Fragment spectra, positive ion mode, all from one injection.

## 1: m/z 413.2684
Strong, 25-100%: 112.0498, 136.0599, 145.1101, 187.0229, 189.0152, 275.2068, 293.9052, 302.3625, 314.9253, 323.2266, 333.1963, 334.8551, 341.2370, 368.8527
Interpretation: Ion formula probably C24H38NaO4+. This ion alone may not settle the call. Much of the strong signal is not assigned to this ion. tR 3.3 min.

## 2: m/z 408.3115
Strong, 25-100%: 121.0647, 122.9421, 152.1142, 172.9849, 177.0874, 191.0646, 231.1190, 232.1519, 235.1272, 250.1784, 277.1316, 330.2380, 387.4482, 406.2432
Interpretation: Ion formula probably C24H42NO4+. Much of the strong signal is not assigned to this ion. tR 8.2 min.

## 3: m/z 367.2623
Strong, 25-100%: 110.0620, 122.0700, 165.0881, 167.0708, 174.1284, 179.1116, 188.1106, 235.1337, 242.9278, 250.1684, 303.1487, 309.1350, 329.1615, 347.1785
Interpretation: Ion formula probably C23H36NaO2+. This ion alone may not settle the call. Much of the strong signal is not assigned to this ion. tR 9.0 min.

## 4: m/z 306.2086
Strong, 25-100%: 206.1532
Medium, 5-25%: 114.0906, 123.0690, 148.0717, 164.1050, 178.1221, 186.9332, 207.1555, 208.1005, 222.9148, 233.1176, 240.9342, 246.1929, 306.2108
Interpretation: Ion formula probably C18H28NO3+. (p = 0.60). tR 4.8 min.
Annotated peaks: m/z 114.0906 C6H12NO+ | m/z 178.1221 C11H16NO+ | m/z 206.1532 C13H20NO+ | m/z 233.1176 C14H17O3+

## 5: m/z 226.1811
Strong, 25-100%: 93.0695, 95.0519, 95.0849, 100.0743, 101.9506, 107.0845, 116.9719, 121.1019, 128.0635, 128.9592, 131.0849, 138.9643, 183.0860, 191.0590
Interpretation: Ion formula probably C13H24NO2+. Much of the strong signal is not assigned to this ion. tR 8.3 min.

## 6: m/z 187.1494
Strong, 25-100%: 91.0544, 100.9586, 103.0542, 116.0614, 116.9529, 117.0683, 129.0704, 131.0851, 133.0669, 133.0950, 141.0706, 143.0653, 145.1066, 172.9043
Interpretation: Ion formula probably C14H19+. The call may need more than this one scan. Much of the strong signal is not assigned to this ion. tR 7.6 min.

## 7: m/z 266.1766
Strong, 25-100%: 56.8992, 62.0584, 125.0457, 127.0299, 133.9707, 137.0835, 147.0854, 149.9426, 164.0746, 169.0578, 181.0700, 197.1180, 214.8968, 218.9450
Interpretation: Ion formula probably C15H24NO3+. Much of the strong signal is not assigned to this ion. tR 4.5 min.

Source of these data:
The study covers: Acropora, Porites
Acquired on: maXis
This injection: method: maXis qTOF positive mode; transect sample: C; setting: Malden island; extract: 70% methanol; material: coral or algae tissue disc
Data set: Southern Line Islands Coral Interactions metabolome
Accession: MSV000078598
